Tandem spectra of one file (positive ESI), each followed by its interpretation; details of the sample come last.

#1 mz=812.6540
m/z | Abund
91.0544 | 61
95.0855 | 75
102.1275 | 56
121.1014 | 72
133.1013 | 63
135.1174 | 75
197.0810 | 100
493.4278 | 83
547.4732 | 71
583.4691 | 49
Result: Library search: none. Formula: undetermined. By mass alone: 133.1013 C10H13+, 121.1014 C9H13+, 102.1275 C6H16N+, 95.0855 C7H11+, 91.0544 C7H7+. The spectrum may be mixed. Eluted at 19.7 min. Collision energy 30.

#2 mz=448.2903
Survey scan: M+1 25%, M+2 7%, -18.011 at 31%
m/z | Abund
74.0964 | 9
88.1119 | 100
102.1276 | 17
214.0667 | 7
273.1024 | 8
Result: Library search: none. Formula: undetermined. By mass alone: 102.1276 C6H16N+, 88.1119 C5H14N+, 74.0964 C4H12N+. Eluted at 19.7 min. Collision energy 30.

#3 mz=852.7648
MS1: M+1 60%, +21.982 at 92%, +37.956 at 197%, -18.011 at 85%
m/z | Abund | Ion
95.0855 | 79 | C7H11+
109.1012 | 58 | C8H13+
121.1014 | 63 | C9H13+
123.1167 | 47 | C9H15+
547.4723 | 60 | 
549.4891 | 57 | 
557.4568 | 60 | 
563.5027 | 79 | C36H67O4+
577.5176 | 100 | C37H69O4+
591.5364 | 62 | 
Result: Best ion formula, uncertain: C52H102NO7+. Confidence 0.57. Eluted at 19.7 min. Collision energy 30.

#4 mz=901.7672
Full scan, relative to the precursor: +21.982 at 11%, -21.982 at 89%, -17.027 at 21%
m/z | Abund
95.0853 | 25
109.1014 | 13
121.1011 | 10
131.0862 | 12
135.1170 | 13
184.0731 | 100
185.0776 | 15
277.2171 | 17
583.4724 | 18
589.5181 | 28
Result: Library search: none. Formula: undetermined. By mass alone: 135.1170 C10H15+, 121.1011 C9H13+, 109.1014 C8H13+, 95.0853 C7H11+. Eluted at 19.7 min. Collision energy 30.

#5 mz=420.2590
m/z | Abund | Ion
73.9432 | 24 | 
88.1119 | 100 | C5H14N+
97.0646 | 29 | C6H9O+
102.1280 | 32 | C6H16N+
283.0391 | 25 | 
283.7166 | 28 | 
Result: Best ion formula, uncertain: C20H38NO8+. This scan alone may not settle the call. Confidence 0.80. The spectrum may be mixed. Eluted at 19.7 min. Collision energy 30.

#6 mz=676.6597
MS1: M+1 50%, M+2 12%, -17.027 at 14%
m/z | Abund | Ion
81.0699 | 9 | C6H9+
83.0855 | 14 | C6H11+
95.0855 | 19 | C7H11+
97.1012 | 19 | C7H13+
109.1010 | 18 | C8H13+
111.1168 | 14 | C8H15+
123.1167 | 12 | C9H15+
238.2522 | 13 | C16H32N+
250.2529 | 100 | C17H32N+
268.2644 | 16 | 
Result: C44H86NO3+; most likely C44H85NO3 as [M+H]+. No structure assigned. Likely class: Sphingolipids. Confidence 0.89. Eluted at 19.7 min. Collision energy 30.

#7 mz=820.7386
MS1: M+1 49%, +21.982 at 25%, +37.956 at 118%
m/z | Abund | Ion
88.1120 | 100 | 
95.0852 | 7 | C7H11+
102.1276 | 47 | 
184.0735 | 17 | C9H12O4+•
245.7344 | 7 | 
535.4339 | 9 | C33H59O5+
575.4969 | 15 | 
589.5218 | 26 | 
Result: Best ion formula, uncertain: C51H98NO6+. Likely class: Glycerolipids. Confidence 0.75. Eluted at 19.7 min. Collision energy 30.

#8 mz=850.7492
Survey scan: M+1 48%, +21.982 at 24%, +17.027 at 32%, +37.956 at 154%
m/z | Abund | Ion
95.0856 | 80 | C7H11+
97.0644 | 41 | C6H9O+
109.1010 | 100 | C8H13+
121.1012 | 68 | C9H13+
325.2735 | 50 | C20H37O3+
535.4705 | 54 | C34H63O4+
563.4874 | 63 | C32H67O7+
565.4858 | 37 | 
577.4991 | 45 | 
591.5102 | 64 | 
Result: Best ion formula, uncertain: C52H100NO7+. Eluted at 19.7 min. Collision energy 30.

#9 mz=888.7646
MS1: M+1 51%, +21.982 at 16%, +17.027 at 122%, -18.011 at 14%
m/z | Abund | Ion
95.0855 | 73 | C7H11+
109.1011 | 39 | C8H13+
119.0854 | 34 | C9H11+
121.1012 | 44 | C9H13+
135.1173 | 34 | C10H15+
179.1438 | 34 | 
569.4572 | 38 | 
575.5049 | 83 | 
589.4948 | 43 | 
603.4962 | 100 | C38H67O5+
Result: C55H102NO7+; most likely C55H98O7 as [M+NH4]+. No structure assigned. Likely class: Glycerolipids. This scan alone may not settle the call. Confidence 0.82. Eluted at 19.7 min. Collision energy 30.

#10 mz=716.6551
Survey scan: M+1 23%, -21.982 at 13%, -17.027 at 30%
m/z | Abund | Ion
83.0856 | 46 | C6H11+
89.0596 | 75 | 
97.1013 | 100 | C7H13+
109.1012 | 41 | C8H13+
111.1169 | 56 | C8H15+
133.0865 | 97 | 
135.1172 | 36 | C10H15+
149.1326 | 42 | C11H17+
287.2337 | 34 | 
305.2484 | 77 | 
Result: Best ion formula, uncertain: C46H86NO4+. Confidence 0.61. Eluted at 19.7 min. Collision energy 30.
Chance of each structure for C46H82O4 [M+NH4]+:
  CCCCCC=CCC=CCC=CCC=CCCCC(=O)OC(CCCCCCCCCCCCCCCCC)CCCCCCCC(=O)O (in silico) (11%)
  10-[(Z)-hexacos-15-enoyl]oxyicosa-11,14,17-trienoic acid, CCC=CCC=CCC=CC(CCCCCCCCC(=O)O)OC(=O)CCCCCCCCCCCCCC=CCCCCCCCCCC (4%)
  none of these (85%)

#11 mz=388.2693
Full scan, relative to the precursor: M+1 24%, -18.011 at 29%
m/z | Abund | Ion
88.1119 | 100 | C5H14N+
102.1276 | 17 | C6H16N+
243.8941 | 8 | 
283.8835 | 8 | 
Result: Best ion formula, uncertain: C20H38NO6+. This scan alone may not settle the call. Confidence 0.88. Eluted at 19.7 min. Collision energy 30.

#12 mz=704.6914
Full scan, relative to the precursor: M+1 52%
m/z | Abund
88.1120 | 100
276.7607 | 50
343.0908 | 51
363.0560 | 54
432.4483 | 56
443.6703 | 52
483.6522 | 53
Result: Best ion formula, uncertain: C46H90NO3+. This scan alone may not settle the call. Some main peaks are unassigned, so the spectrum may be mixed. Eluted at 19.7 min. Collision energy 30.

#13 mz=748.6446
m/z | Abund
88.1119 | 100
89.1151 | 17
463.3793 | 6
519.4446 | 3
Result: Ion formula C46H86NO6+; adduct and structure open. Likely class: Glycerolipids. This scan alone may not settle the call. Confidence 0.96. The spectrum may be mixed. Eluted at 19.7 min. Collision energy 30.

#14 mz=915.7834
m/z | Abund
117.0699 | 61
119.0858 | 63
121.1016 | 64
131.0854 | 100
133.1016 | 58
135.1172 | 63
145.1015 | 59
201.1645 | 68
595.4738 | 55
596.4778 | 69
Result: Best ion formula, uncertain: C57H104NO7+. The spectrum may be mixed. Eluted at 19.7 min. Collision energy 30.

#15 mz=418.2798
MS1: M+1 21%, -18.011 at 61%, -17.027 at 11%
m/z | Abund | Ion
74.0964 | 18 | C4H12N+
88.1119 | 100 | C5H14N+
102.1275 | 22 | C6H16N+
385.8648 | 11 | 
Result: Best ion formula, uncertain: C21H40NO7+. Confidence 0.76. Eluted at 19.7 min. Collision energy 30.

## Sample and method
Species: Caenorhabditis elegans
Instrument: Thermo Orbitrap ID-X Tribrid
Run details: time: day 1 adult; method: positive mode lipidomics, C18; material: whole worms (day 1 adults); genotype: wild type; medium: NGM plates with OP50, 51 mM NaCl; chromatography: Reversed phase; Thermo Accucore Vanquish C18+ UHPLC (100 x 2.1mm, 1.5um)
Title: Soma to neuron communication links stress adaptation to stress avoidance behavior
